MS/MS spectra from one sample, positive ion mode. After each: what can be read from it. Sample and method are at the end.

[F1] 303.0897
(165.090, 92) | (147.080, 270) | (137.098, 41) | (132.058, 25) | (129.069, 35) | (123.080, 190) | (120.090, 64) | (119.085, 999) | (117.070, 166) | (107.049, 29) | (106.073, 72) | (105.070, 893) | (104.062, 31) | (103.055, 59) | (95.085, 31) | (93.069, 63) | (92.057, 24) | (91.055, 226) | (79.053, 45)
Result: By mass alone: 119.085 C9H11+, 117.070 C9H9+, 105.070 C8H9+, 103.055 C8H7+. No confident formula. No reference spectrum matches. Retention time: 3.6 min.

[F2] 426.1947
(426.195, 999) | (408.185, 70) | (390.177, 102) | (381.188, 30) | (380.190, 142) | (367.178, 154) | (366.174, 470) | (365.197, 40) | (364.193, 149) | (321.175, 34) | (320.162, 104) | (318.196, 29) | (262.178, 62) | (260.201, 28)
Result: Precursor loses H2O to 408.185, CH2O2 to 380.190, C2H4O2 to 366.174. No confident formula. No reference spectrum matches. Retention time: 4.5 min.

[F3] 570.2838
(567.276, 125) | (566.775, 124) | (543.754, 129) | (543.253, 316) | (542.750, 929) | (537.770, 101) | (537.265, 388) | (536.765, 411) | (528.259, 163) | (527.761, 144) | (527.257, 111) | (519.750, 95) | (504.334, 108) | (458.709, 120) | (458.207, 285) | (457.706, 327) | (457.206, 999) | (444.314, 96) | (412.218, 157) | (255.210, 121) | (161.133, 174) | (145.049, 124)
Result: By mass alone: 161.133 C12H17+. No confident formula. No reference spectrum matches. Retention time: 4.2 min.

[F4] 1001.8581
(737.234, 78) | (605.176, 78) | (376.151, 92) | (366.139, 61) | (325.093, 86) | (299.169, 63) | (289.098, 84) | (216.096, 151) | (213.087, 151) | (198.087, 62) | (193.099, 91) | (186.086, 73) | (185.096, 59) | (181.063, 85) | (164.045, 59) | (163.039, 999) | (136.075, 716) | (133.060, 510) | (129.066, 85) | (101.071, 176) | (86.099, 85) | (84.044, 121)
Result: By mass alone: 129.066 C5H9N2O2+, 101.071 C4H9N2O+, 84.044 C4H6NO+. No confident formula. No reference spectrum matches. Retention time: 3.4 min.

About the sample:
Source given for the study: food metagenome
Acquired on: maXis
Run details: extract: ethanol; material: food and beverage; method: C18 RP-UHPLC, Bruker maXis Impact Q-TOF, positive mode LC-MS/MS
Data set: Global Foodomics dataset 3500
